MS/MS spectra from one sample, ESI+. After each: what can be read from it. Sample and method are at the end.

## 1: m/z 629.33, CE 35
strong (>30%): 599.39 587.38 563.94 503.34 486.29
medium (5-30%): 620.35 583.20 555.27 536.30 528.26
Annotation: Reads as multiply charged ion. Another ion of the same compound would help confirm this. Estimated probability 0.90. The spectrum may be mixed. Retention 2266 s.

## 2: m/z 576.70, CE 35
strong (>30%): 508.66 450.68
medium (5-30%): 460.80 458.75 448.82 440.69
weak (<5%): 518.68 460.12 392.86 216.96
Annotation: Reads as inorganic or metal-containing ion. Estimated probability 0.65. Retention 686 s.

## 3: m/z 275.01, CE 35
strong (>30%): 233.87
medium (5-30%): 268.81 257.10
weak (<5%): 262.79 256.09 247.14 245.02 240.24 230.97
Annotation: Reads as inorganic or metal-containing ion. Estimated probability 0.65. Retention 947 s.

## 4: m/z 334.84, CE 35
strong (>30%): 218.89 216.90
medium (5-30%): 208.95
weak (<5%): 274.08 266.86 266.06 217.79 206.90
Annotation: Reads as inorganic or metal-containing ion. Estimated probability 0.65. Retention 691 s.

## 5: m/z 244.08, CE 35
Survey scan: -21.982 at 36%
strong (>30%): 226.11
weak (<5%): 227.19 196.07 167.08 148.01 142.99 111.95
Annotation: Ion formula probably C8H15NNaO6+. Another ion of the same compound would help confirm this. Retention 750 s.

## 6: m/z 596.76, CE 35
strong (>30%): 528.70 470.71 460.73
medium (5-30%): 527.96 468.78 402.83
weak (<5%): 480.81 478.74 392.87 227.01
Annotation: Reads as inorganic or metal-containing ion. Estimated probability 0.65. Retention 680 s.

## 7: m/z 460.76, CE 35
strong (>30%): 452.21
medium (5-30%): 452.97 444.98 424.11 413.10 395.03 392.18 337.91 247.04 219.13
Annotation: Reads as multiply charged ion. Another ion of the same compound would help confirm this. Estimated probability 0.90. The spectrum may be mixed. Retention 1483 s.

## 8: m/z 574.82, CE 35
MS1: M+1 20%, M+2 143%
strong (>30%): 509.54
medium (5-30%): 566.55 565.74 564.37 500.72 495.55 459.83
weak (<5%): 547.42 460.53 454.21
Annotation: Reads as multiply charged ion. Another ion of the same compound would help confirm this. Estimated probability 0.90. Retention 2063 s.

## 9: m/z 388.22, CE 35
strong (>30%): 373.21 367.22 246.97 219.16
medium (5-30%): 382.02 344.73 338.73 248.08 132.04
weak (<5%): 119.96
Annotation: Reads as multiply charged ion. Another ion of the same compound would help confirm this. Estimated probability 0.90. The spectrum may be mixed. Retention 1942 s.

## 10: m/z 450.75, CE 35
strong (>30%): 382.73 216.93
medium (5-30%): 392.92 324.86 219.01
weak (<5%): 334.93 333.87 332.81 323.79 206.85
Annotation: Reads as inorganic or metal-containing ion. Estimated probability 0.65. Retention 685 s.

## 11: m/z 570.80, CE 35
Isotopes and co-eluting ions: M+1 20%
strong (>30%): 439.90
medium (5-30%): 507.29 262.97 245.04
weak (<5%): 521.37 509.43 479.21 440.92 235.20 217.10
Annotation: Reads as multiply charged ion. Another ion of the same compound would help confirm this. Estimated probability 0.90. Retention 2403 s.

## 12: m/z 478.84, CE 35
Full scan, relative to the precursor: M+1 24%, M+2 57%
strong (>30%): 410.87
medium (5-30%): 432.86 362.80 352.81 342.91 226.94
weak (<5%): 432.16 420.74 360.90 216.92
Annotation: Reads as inorganic or metal-containing ion. Estimated probability 0.65. Retention 679 s.

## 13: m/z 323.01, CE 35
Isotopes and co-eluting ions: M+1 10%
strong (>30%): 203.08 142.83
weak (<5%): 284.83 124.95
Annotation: Reads as inorganic or metal-containing ion. Estimated probability 0.65. Retention 713 s.

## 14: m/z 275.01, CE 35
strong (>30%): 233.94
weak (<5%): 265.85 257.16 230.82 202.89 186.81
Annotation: Reads as inorganic or metal-containing ion. Estimated probability 0.65. Retention 1096 s.

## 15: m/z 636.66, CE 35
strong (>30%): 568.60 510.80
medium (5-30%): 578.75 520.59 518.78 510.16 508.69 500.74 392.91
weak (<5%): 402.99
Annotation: Reads as inorganic or metal-containing ion. Estimated probability 0.65. Retention 688 s.

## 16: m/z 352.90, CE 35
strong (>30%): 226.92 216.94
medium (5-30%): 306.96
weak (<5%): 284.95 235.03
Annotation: Reads as inorganic or metal-containing ion. Estimated probability 0.65. Retention 677 s.

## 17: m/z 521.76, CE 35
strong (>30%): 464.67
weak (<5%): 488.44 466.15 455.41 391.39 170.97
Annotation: Reads as inorganic or metal-containing ion. Estimated probability 0.65. The spectrum may be mixed. Retention 2324 s.

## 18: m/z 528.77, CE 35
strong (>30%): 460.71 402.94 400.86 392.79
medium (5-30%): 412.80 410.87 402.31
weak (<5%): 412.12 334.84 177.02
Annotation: Reads as inorganic or metal-containing ion. Estimated probability 0.65. Retention 689 s.

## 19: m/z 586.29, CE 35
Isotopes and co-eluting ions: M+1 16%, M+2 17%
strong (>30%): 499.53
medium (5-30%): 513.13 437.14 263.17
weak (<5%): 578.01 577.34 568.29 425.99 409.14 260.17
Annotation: Reads as multiply charged ion. Another ion of the same compound would help confirm this. Estimated probability 0.90. Retention 2469 s.

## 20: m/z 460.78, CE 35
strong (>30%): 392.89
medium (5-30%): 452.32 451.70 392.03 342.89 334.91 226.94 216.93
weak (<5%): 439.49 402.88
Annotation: Reads as inorganic or metal-containing ion. Estimated probability 0.65. Retention 691 s.

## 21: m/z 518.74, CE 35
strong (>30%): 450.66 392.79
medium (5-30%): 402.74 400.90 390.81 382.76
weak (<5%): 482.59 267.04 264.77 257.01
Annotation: Reads as inorganic or metal-containing ion. Estimated probability 0.65. The spectrum may be mixed. Retention 682 s.

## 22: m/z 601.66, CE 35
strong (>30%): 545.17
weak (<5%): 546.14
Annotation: Reads as multiply charged ion. Another ion of the same compound would help confirm this. Estimated probability 0.90. The spectrum may be mixed. Retention 2436 s.

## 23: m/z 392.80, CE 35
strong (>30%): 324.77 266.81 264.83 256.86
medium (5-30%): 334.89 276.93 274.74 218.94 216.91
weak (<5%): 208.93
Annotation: Reads as inorganic or metal-containing ion. Estimated probability 0.65. Retention 687 s.

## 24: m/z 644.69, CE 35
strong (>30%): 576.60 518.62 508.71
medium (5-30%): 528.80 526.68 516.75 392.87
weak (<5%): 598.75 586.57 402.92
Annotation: Reads as inorganic or metal-containing ion. Estimated probability 0.65. Retention 684 s.

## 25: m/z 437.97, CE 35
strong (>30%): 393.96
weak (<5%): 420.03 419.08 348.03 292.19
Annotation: Reads as inorganic or metal-containing ion. Estimated probability 0.65. Retention 1125 s.

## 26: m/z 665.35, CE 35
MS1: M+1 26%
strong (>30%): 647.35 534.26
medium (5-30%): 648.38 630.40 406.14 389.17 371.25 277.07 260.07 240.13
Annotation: Ion formula probably C37H45N8O4+. Estimated probability 0.52. Retention 2413 s.
Chance of each structure for C37H44N8O4 [M+H]+: Fenebrutinib, CC1CN(C2COC2)CCN1c1ccc(Nc2cc(-c3ccnc(N4CCn5c(cc6c5CC(C)(C)C6)C4=O)c3CO)cn(C)c2=O)nc1, p=0.24; CC1CN(C2COC2)CCN1c1ccc(Nc2cc(-c3ccnc(N4CCn5c(cc6c5CC(C)(C)C6)C4O)c3C=O)cn(C)c2=O)nc1, p=0.05; not listed, p=0.71

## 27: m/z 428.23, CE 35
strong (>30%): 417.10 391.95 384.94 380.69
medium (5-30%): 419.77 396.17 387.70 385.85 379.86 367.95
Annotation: Reads as multiply charged ion. Another ion of the same compound would help confirm this. Estimated probability 0.90. The spectrum may be mixed. Retention 1423 s.

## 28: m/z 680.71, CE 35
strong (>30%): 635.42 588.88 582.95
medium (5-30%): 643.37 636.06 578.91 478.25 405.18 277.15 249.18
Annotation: Reads as multiply charged ion. Another ion of the same compound would help confirm this. Estimated probability 0.90. The spectrum may be mixed. Retention 2472 s.

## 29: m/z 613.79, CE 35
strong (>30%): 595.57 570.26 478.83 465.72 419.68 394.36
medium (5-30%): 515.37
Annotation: Reads as inorganic or metal-containing ion. Estimated probability 0.65. Retention 1101 s.

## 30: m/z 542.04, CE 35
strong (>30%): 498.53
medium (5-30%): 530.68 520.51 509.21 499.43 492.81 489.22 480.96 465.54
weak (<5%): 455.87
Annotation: Reads as inorganic or metal-containing ion. Estimated probability 0.65. The spectrum may be mixed. Retention 1859 s.

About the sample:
Listed for the study as a whole: food metagenome, blank sample
MS platform: LTQ-FT (Thermo Fisher Scientific)
This injection: food: Cheeses (processed); organism: food metagenome
Study: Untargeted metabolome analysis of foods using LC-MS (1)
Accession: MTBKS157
